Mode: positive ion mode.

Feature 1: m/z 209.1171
167.1430 | 100; 153.1274 | 70 "C10H17O+ (C2O2 lost)"; 209.1176 | 63 "C12H17O3+ (precursor)"; 111.0808 | 62 "C7H11O+ (C5H6O2 lost)"; 125.0962 | 53 "C8H13O+ (C4H4O2 lost)"; 95.0860 | 48 "C7H11+"; 83.0498 | 47 "C5H7O+"; 135.1169 | 38 "C10H15+ (C2H2O3 lost)";
109.1014 | 26 "C8H13+"; 97.0652 | 26 "C6H9O+"; 107.0859 | 26 "C8H11+"; 111.0443 | 25 "C6H7O2+ (C6H10O lost)"; 121.1014 | 24; 123.0806 | 22; 83.0861 | 21 "C6H11+"; 93.0705 | 19 "C7H9+";
139.1117 | 19 "C9H15O+ (C3H2O2 lost)"; 191.1065 | 17 "C12H15O2+ (H2O lost)"; 181.1224 | 17 "C11H17O2+ (CO lost)"; 149.0959 | 16 "C10H13O+ (C2H4O2 lost)"; 153.0548 | 15 "C8H9O3+ (C4H8 lost)"; 125.0601 | 11 "C7H9O2+ (C5H8O lost)"
What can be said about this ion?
Composition C12H17O3+; not identified further. Elutes at 10.4 min.

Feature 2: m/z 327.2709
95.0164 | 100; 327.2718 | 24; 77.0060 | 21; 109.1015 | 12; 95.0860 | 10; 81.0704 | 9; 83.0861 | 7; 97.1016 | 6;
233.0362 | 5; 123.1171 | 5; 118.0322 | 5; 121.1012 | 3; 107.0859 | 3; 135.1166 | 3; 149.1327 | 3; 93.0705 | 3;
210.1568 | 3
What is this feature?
Fragments with one fitting formula: 123.1171 C9H15+, 109.1015 C8H13+, 97.1016 C7H13+, 95.0860 C7H11+, 83.0861 C6H11+, 81.0704 C6H9+. Elutes at 10.4 min.

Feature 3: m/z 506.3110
181.0860 | 100 "C10H13O3+"; 107.0495 | 72 "C7H7O+"; 149.0598 | 49 "C9H9O2+"; 123.0806 | 14; 197.0809 | 10 "C10H13O4+"; 237.1487 | 9 "C14H21O3+"; 169.0858 | 9 "C9H13O3+"; 109.0650 | 9 "C7H9O+";
97.0653 | 7 "C6H9O+"; 95.0862 | 6 "C7H11+"; 151.0751 | 6 "C9H11O2+"; 179.0706 | 5 "C10H11O3+"; 111.0810 | 5 "C7H11O+"; 81.0705 | 5 "C6H9+"; 109.1016 | 5 "C8H13+"; 153.0912 | 5 "C9H13O2+";
251.0916 | 4 "C13H15O5+"; 506.3169 | 4 "C28H44NO7+ (precursor)"; 471.2393 | 4; 119.0860 | 4; 137.0603 | 3; 121.0656 | 3
Annotation?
C28H44NO7+; most likely C28H40O7 as [M+NH4]+. No structure assigned. Elutes at 10.4 min.

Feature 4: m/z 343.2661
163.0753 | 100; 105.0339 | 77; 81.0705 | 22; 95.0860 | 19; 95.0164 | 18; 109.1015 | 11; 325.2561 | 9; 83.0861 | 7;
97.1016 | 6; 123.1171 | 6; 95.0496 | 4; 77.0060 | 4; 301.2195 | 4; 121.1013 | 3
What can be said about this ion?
Tentative formulas, best first: C20H39O2S+ (score 0.59, explains 97%). Under C20H39O2S+: main product ions: 325.2561 C20H37OS+, 123.1171 C9H15+, 109.1015 C8H13+, 97.1016 C7H13+, 95.0860 C7H11+, 95.0164 C2H7O2S+, 83.0861 C6H11+, 81.0705 C6H9+. Elutes at 10.4 min.

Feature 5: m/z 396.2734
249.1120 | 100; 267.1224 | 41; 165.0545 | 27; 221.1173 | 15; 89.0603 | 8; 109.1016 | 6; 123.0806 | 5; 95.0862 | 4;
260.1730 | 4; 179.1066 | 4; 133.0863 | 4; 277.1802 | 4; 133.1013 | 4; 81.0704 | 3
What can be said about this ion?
Fragments with one fitting formula: 109.1016 C8H13+, 89.0603 C4H9O2+. Tentative formulas, best first: C22H38NO5+ (score 0.31, explains 73%). Elutes at 10.4 min.

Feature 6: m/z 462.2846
329.1747 | 100 "C20H25O4+"; 197.0809 | 34 "C10H13O4+"; 385.2369 | 24 "C24H33O4+ (C2H7NO2 lost)"; 169.0860 | 22 "C9H13O3+"; 343.2268 | 18 "C22H31O3+"; 123.0806 | 18; 117.0914 | 18 "C6H13O2+"; 151.0752 | 15 "C9H11O2+";
403.2482 | 15 "C24H35O5+ (C2H5NO lost)"; 347.1869 | 13 "C20H27O5+"; 87.0446 | 12 "C4H7O2+"; 97.0654 | 11 "C6H9O+"; 175.1328 | 9 "C9H19O3+"; 95.0861 | 9 "C7H11+"; 301.1808 | 8 "C19H25O3+"; 115.0757 | 7 "C6H11O2+";
287.1642 | 7 "C18H23O3+"; 109.0652 | 6 "C7H9O+"; 109.1016 | 6 "C8H13+"; 357.2421 | 6 "C23H33O3+"; 81.0705 | 6 "C6H9+"; 107.0858 | 6 "C8H11+"
What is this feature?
C26H40NO6+; most likely C26H36O6 as [M+NH4]+. No structure assigned. Elutes at 10.4 min.

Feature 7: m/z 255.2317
214.2165 | 100; 95.0860 | 77 "C7H11+"; 255.2310 | 73 "C16H31O2+ (precursor)"; 109.1015 | 73 "C8H13+"; 81.0704 | 61 "C6H9+"; 83.0862 | 44 "C6H11+"; 107.0859 | 39 "C8H11+"; 123.1171 | 39 "C9H15+";
121.1014 | 36; 135.1169 | 33 "C10H15+"; 219.2107 | 31 "C16H27+ (2 H2O lost)"; 93.0703 | 31 "C7H9+"; 137.0962 | 27; 199.0963 | 25; 97.1016 | 25 "C7H13+"; 149.1326 | 24;
123.0804 | 24; 237.2215 | 22 "C16H29O+ (H2O lost)"; 137.1322 | 21 "C10H17+"; 237.1847 | 19; 97.0653 | 19 "C6H9O+"; 99.0809 | 18 "C6H11O+"
Identity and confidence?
Composition C16H31O2+; not identified further. Elutes at 10.5 min.

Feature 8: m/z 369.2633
95.0859 | 100 "C7H11+"; 125.0962 | 99 "C8H13O+"; 181.1586 | 90 "C12H21O+"; 97.0652 | 79 "C6H9O+"; 141.0910 | 58 "C8H13O2+"; 109.1015 | 58 "C8H13+"; 127.0755 | 58 "C7H11O2+"; 123.0807 | 56;
97.1016 | 43 "C7H13+"; 121.1014 | 42; 107.0859 | 41 "C8H11+"; 197.1533 | 41 "C12H21O2+"; 123.1169 | 38 "C9H15+"; 83.0861 | 34 "C6H11+"; 81.0706 | 33 "C6H9+"; 199.1689 | 29 "C12H23O2+";
189.1124 | 29 "C9H17O4+"; 113.0964 | 24 "C7H13O+"; 99.0806 | 24 "C6H11O+"; 93.0702 | 20 "C7H9+"; 137.0959 | 19; 135.1169 | 19 "C10H15+"
Identity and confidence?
C21H37O5+; most likely C21H36O5 as [M+H]+. No structure assigned. Elutes at 10.5 min.

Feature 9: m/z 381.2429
381.2434 | 100 "C25H33O3+ (precursor)"; 265.1797 | 13 "C16H25O3+"; 145.0429 | 13; 95.0860 | 11 "C7H11+"; 109.1015 | 10 "C8H13+"; 129.0480 | 10; 123.0806 | 9; 197.1535 | 7 "C12H21O2+";
363.2328 | 6 "C25H31O2+ (H2O lost)"; 121.1013 | 6; 123.1169 | 6 "C9H15+"; 141.0912 | 5 "C8H13O2+"; 81.0704 | 5 "C6H9+"; 97.0654 | 5 "C6H9O+"; 99.0812 | 5 "C6H11O+"; 363.3272 | 5;
125.0963 | 4 "C8H13O+"; 89.0600 | 4; 137.0959 | 4; 83.0861 | 4 "C6H11+"; 107.0858 | 4 "C8H11+"; 93.0702 | 4 "C7H9+"
What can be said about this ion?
Ion formula probably C25H33O3+. Elutes at 10.5 min.

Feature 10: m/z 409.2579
409.2575 | 100 "C23H37O6+ (precursor)"; 123.0806 | 59; 95.0860 | 45 "C7H11+"; 237.1460 | 44; 197.1536 | 41 "C12H21O2+"; 141.0911 | 40 "C8H13O2+"; 109.1014 | 36 "C8H13+"; 290.1826 | 35;
121.1015 | 28; 107.0860 | 25 "C8H11+"; 97.0652 | 25 "C6H9O+"; 209.1169 | 25; 237.1117 | 24; 137.0965 | 23; 119.0856 | 21 "C9H11+"; 81.0706 | 21 "C6H9+";
109.0653 | 19 "C7H9O+"; 123.1170 | 19 "C9H15+"; 195.1003 | 18; 83.0860 | 17 "C6H11+"; 125.0964 | 17 "C8H13O+"; 111.0808 | 16 "C7H11O+"
What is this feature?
Ion formula probably C23H37O6+. This ion alone may not settle the call. Elutes at 10.5 min.

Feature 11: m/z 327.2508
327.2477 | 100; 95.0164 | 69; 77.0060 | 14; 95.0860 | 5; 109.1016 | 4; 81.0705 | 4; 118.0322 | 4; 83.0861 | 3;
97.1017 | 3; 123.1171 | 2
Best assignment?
Fragments with one fitting formula: 109.1016 C8H13+, 95.0860 C7H11+, 81.0705 C6H9+. Elutes at 10.6 min.

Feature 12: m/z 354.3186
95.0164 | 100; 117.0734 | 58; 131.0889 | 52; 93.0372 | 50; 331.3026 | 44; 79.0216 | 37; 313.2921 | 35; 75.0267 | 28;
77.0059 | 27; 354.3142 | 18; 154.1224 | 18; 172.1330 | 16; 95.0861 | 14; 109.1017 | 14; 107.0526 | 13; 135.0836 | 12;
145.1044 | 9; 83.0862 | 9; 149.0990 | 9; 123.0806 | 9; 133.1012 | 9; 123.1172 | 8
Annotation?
Fragments with one fitting formula: 123.1172 C9H15+, 109.1017 C8H13+, 95.0861 C7H11+, 83.0862 C6H11+. Elutes at 10.6 min.

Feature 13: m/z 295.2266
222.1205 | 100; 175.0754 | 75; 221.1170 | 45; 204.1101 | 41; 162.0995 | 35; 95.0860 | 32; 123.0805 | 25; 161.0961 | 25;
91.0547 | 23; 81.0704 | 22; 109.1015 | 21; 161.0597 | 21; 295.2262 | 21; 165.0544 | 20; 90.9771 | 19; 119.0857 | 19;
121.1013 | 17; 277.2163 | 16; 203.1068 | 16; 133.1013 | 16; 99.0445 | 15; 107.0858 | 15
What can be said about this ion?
C18H31O3+; most likely C18H30O3 as [M+H]+. No structure assigned. Elutes at 10.6 min.

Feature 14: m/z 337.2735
109.1016 | 100 "C8H13+"; 95.0860 | 92 "C7H11+"; 337.2737 | 84 "C21H37O3+ (precursor)"; 133.1013 | 78; 151.0966 | 73; 119.0858 | 71 "C9H11+"; 89.0603 | 64; 123.1170 | 58 "C9H15+";
121.1014 | 51; 81.0705 | 50 "C6H9+"; 263.2005 | 41 "C17H27O2+ (C4H10O lost)"; 235.1694 | 41 "C15H23O2+"; 107.0858 | 40 "C8H11+"; 135.1168 | 39 "C10H15+"; 85.1018 | 38 "C6H13+"; 123.0807 | 37;
149.1324 | 35 "C11H17+"; 83.0861 | 34 "C6H11+"; 137.0961 | 33; 152.0999 | 33; 319.2636 | 32 "C21H35O2+ (H2O lost)"; 319.2262 | 31
Annotation?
C21H37O3+; most likely C21H36O3 as [M+H]+. No structure assigned. Elutes at 10.6 min.
Chance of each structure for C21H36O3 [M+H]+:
  Pregnanetriol, CC(O)C1(O)CCC2C3CCC4CC(O)CCC4(C)C3CCC21C (45%)
  COC(=O)C1(C)CCCC2(C)C3CCC(O)(C(C)C)CC3CCC12 (8%)
  COC12CCC3C(C)(C(=O)O)CCCC3(C)C1CCC(C(C)C)C2 (3%)
  CC1=CCC2C(C)(C)C(O)CCC2(C)C1CCC(C)CCOC=O (3%)
  something else (41%)

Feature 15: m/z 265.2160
265.2166 | 100 "C17H29O2+ (precursor)"; 149.0234 | 11; 95.0859 | 6 "C7H11+"; 109.1015 | 5 "C8H13+"; 121.1012 | 4; 107.0859 | 4 "C8H11+"; 209.1171 | 4; 81.0705 | 3 "C6H9+";
123.1170 | 3 "C9H15+"; 83.0861 | 3 "C6H11+"; 123.0805 | 3; 149.1327 | 3 "C11H17+"; 135.1168 | 2 "C10H15+"; 247.2415 | 2; 93.0704 | 2 "C7H9+"; 111.0807 | 2 "C7H11O+";
191.1069 | 2; 145.1015 | 2 "C11H13+"; 149.0963 | 2 "C10H13O+"; 250.1925 | 2 "C16H26O2+•"; 247.1699 | 2; 247.2054 | 2 "C17H27O+ (H2O lost)"
Identity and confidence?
Composition C17H29O2+; not identified further. Elutes at 10.7 min.

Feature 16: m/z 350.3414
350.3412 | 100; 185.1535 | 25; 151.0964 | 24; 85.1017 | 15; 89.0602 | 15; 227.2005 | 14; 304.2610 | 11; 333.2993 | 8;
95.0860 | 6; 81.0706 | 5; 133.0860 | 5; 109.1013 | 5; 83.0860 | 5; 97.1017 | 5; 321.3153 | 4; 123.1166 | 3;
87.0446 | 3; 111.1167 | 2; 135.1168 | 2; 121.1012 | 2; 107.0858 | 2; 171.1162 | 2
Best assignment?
Ion formula probably C23H44NO+. This spectrum alone may not be enough to confirm it. Elutes at 10.7 min.

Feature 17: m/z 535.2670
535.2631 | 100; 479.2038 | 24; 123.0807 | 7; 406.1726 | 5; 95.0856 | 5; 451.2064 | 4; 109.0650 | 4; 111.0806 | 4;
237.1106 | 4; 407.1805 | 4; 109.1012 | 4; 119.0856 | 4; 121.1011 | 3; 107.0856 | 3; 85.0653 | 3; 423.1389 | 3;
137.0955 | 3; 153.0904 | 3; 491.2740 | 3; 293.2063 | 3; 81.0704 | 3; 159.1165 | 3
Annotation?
Fragments with one fitting formula: 119.0856 C9H11+, 111.0806 C7H11O+, 109.1012 C8H13+, 109.0650 C7H9O+, 107.0856 C8H11+, 95.0856 C7H11+, 85.0653 C5H9O+, 81.0704 C6H9+. Elutes at 10.7 min.

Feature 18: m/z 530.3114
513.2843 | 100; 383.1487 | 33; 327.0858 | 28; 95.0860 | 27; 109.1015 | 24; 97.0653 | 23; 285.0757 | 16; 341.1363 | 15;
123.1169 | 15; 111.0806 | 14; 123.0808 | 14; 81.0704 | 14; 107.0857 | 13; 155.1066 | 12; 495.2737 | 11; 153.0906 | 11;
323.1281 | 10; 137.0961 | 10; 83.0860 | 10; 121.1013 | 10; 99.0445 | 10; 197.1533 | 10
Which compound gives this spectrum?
Fragments with one fitting formula: 123.1169 C9H15+, 109.1015 C8H13+, 107.0857 C8H11+, 99.0445 C5H7O2+, 97.0653 C6H9O+, 95.0860 C7H11+, 83.0860 C6H11+, 81.0704 C6H9+. Elutes at 10.7 min.

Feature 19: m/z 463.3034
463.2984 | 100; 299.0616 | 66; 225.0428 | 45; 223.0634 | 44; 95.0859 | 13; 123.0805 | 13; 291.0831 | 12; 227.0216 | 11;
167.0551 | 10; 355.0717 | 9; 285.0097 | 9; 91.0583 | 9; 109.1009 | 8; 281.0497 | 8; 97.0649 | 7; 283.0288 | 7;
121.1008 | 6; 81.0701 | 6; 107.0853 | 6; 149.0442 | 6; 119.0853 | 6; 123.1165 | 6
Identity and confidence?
Fragments with one fitting formula: 119.0853 C9H11+, 109.1009 C8H13+, 107.0853 C8H11+, 97.0649 C6H9O+, 95.0859 C7H11+, 81.0701 C6H9+. Elutes at 10.7 min.

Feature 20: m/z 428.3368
95.0859 | 100 "C7H11+"; 109.1015 | 98 "C8H13+"; 97.0653 | 77 "C6H9O+"; 325.3289 | 64; 271.1539 | 57 "C14H23O5+"; 197.1535 | 54 "C12H21O2+"; 81.0706 | 52 "C6H9+"; 121.1012 | 42;
121.0649 | 41 "C8H9O+"; 123.1170 | 40 "C9H15+"; 123.0807 | 39; 165.0909 | 33 "C10H13O2+"; 83.0860 | 32 "C6H11+"; 99.0445 | 30 "C5H7O2+"; 107.0858 | 29 "C8H11+"; 155.1062 | 29;
89.0602 | 28; 93.0703 | 28 "C7H9+"; 141.0913 | 28 "C8H13O2+"; 111.0807 | 27 "C7H11O+"; 135.1172 | 26 "C10H15+"; 97.1017 | 22 "C7H13+"
Which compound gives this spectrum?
Ion formula probably C24H46NO5+. Elutes at 10.7 min.

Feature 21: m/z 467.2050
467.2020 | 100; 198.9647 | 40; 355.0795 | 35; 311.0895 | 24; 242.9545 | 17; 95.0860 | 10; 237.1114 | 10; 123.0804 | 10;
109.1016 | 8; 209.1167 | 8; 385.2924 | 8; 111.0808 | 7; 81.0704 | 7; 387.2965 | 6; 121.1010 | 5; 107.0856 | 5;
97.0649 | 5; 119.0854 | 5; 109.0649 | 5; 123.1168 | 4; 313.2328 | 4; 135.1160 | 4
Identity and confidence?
Fragments with one fitting formula: 123.1168 C9H15+, 119.0854 C9H11+, 111.0808 C7H11O+, 109.1016 C8H13+, 109.0649 C7H9O+, 107.0856 C8H11+, 97.0649 C6H9O+, 95.0860 C7H11+, 81.0704 C6H9+. Elutes at 10.8 min.

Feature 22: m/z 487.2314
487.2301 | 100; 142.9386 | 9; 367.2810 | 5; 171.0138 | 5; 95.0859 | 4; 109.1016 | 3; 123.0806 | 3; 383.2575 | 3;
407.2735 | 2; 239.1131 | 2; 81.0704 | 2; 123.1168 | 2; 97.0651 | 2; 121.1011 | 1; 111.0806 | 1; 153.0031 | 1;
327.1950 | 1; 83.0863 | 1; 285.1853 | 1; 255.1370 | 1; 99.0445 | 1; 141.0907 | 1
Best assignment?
Fragments with one fitting formula: 123.1168 C9H15+, 109.1016 C8H13+, 99.0445 C5H7O2+, 97.0651 C6H9O+, 95.0859 C7H11+, 83.0863 C6H11+, 81.0704 C6H9+. Elutes at 10.8 min.

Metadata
Instrument: Q Exactive
Method: IODA acquisition, positive mode
Run type: blank
Study: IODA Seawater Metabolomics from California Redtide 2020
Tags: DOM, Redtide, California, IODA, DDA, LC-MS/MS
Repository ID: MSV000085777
